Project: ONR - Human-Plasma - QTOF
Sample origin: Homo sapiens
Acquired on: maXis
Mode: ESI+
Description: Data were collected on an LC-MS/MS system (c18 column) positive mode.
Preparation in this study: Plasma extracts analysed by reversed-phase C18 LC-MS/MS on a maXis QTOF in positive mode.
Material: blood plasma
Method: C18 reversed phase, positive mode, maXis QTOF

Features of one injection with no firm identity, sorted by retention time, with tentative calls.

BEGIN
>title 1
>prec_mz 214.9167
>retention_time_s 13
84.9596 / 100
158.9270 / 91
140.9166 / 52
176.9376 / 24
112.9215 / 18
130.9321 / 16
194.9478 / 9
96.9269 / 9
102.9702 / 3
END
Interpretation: Likely inorganic or metal-containing ion.

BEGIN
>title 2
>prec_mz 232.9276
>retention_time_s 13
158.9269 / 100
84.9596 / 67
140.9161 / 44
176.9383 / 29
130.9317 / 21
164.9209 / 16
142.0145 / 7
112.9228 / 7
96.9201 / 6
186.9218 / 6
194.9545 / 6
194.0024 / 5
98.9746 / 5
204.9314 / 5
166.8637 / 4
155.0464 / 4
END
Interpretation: Likely inorganic or metal-containing ion.

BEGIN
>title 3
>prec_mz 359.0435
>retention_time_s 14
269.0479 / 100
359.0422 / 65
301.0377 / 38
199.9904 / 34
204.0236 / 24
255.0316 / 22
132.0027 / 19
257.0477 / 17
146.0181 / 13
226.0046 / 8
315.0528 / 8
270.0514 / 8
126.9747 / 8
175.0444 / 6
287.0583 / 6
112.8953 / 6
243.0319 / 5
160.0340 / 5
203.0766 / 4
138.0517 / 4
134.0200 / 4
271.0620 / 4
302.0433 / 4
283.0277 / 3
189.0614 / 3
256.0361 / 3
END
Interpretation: Formula candidates: C15H11N4O5S+ (90% of fragment height).

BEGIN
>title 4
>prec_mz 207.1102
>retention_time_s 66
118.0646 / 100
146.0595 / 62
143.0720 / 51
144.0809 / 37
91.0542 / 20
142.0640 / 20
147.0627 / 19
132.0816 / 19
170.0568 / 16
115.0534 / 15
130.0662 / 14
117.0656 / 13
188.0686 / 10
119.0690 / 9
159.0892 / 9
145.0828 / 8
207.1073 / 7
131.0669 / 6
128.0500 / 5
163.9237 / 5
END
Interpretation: Fragments with one fitting formula: 115.0534 C9H7+.

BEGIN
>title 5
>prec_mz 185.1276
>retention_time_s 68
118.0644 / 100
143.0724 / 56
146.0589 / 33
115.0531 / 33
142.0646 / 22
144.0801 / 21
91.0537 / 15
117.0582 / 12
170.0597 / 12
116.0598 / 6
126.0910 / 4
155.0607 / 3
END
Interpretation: Best ion formula, uncertain: C9H17N2O2+. Some main peaks are unassigned, so the spectrum may be mixed.

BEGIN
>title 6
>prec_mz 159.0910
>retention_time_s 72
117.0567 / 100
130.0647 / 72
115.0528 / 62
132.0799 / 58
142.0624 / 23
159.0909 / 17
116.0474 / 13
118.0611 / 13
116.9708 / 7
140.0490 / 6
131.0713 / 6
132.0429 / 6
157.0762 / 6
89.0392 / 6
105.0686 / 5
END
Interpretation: Ion C10H11N2+, likely [M+H]+ of C10H10N2; structure open.
Candidates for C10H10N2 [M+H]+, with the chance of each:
- 1,2,3,4-tetrahydropyrrolo[2,3-b]indole, c1ccc2c3c([nH]c2c1)NCC3 (0.14)
- other (0.86)

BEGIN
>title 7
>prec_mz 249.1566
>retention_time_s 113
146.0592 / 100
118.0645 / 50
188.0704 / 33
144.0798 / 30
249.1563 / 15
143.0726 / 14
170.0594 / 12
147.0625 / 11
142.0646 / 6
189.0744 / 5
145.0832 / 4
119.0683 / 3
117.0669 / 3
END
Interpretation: No confident match or formula.

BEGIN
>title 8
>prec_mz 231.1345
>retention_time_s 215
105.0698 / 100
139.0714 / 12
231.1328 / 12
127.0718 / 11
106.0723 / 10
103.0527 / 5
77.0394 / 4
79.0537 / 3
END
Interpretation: Tentatively 2-N-[(2-methylphenyl)methyl]-1,3,5-triazine-2,4,6-triamine, Cc1ccccc1CNc1nc(N)nc(N)n1 (C11H14N6, [M+H]+).
Candidates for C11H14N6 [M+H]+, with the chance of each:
- 2-N-[(2-methylphenyl)methyl]-1,3,5-triazine-2,4,6-triamine, Cc1ccccc1CNc1nc(N)nc(N)n1 (0.50)
- 2-N-[(4-methylphenyl)methyl]-1,3,5-triazine-2,4,6-triamine, Cc1ccc(CNc2nc(N)nc(N)n2)cc1 (0.04)
- other (0.46)

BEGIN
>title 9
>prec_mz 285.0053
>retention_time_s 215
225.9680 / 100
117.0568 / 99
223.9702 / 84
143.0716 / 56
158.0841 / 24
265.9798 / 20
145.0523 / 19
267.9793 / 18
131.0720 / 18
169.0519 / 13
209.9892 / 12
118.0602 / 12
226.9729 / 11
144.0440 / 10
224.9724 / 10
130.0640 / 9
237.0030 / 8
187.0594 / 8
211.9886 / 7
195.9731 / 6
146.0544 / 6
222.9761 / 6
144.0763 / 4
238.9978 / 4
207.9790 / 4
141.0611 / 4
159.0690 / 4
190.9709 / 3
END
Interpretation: Likely metal adduct ion.

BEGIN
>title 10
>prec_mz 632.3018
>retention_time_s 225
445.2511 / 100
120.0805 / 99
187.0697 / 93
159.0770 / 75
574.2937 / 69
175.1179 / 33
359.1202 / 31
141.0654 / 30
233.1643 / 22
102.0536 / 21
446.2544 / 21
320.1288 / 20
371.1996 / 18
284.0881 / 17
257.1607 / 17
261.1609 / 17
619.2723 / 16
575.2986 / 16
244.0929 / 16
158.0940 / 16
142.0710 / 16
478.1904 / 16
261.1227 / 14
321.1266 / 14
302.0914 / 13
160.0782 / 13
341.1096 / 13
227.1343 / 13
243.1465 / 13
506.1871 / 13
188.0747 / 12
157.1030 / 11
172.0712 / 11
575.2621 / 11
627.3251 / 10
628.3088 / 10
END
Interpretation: Fragments with one fitting formula: 141.0654 C6H9N2O2+, 120.0805 C8H10N+, 102.0536 C4H8NO2+. Possible markers: 120.0805 (phenylalanine immonium).

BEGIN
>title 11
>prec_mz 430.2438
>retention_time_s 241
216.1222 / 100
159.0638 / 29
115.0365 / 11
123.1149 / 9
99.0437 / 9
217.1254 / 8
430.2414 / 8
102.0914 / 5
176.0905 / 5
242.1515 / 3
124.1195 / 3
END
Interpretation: [M+H]+ of C21H35NO8, probably COC(=O)CCC(=O)OCCN1C(C)(C)CC(OC(=O)CCC(=O)OC)CC1(C)C.
Candidates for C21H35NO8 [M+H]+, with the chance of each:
- COC(=O)CCC(=O)OCCN1C(C)(C)CC(OC(=O)CCC(=O)OC)CC1(C)C (0.78)
- other (0.22)

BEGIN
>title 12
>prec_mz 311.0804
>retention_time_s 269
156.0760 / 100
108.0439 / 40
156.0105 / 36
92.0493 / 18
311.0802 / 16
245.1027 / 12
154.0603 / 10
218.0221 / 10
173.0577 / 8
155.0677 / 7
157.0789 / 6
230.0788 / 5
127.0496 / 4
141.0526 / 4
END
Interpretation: [M+H]+ of C12H14N4O4S, probably Sulfadimethoxine, COc1cc(NS(=O)(=O)c2ccc(N)cc2)nc(OC)n1. Likely class: Benzene and substituted derivatives.
Candidates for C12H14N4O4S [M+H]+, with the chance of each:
- Sulfadimethoxine, COc1cc(NS(=O)(=O)c2ccc(N)cc2)nc(OC)n1 (0.79)
- sulphamoprine, COc1cc(OC)nc(NS(=O)(=O)c2ccc(N)cc2)n1 (0.09)
- Sulfadoxine, COc1ncnc(NS(=O)(=O)c2ccc(N)cc2)c1OC (0.05)
- other (0.07)

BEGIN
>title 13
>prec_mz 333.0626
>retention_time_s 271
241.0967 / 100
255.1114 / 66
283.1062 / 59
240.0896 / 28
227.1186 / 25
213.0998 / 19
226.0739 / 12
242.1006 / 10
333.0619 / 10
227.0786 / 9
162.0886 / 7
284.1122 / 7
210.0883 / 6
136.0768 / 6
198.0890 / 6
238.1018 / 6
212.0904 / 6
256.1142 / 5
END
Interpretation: The ion is C12H14N4NaO4S+. This ion alone may not settle the call. Some main peaks are unassigned, so the spectrum may be mixed.

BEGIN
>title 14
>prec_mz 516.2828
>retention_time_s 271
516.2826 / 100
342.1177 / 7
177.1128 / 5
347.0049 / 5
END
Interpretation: Best ion formula, uncertain: C22H46NO10S+. A better scan would help confirm this.

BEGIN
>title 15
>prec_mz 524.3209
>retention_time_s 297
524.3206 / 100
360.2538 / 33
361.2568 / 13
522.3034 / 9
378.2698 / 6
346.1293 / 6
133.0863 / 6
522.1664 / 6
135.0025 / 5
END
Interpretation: The ion is C28H46NO8+. A better scan would help confirm this.

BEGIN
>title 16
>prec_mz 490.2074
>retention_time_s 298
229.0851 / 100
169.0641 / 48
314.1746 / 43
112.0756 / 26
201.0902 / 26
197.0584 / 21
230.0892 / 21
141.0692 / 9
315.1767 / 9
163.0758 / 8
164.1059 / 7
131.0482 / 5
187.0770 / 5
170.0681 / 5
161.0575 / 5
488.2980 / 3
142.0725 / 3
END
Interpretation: Ion C25H32NO9+, likely [M+H]+ of C25H31NO9; structure open.
Candidates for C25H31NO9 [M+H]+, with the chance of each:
- COc1cc(C=CC=CC=CC(=O)N2CCCCC2)ccc1OC1OC(C(=O)O)C(O)C(O)C1O (in silico) (0.15)
- other (0.85)
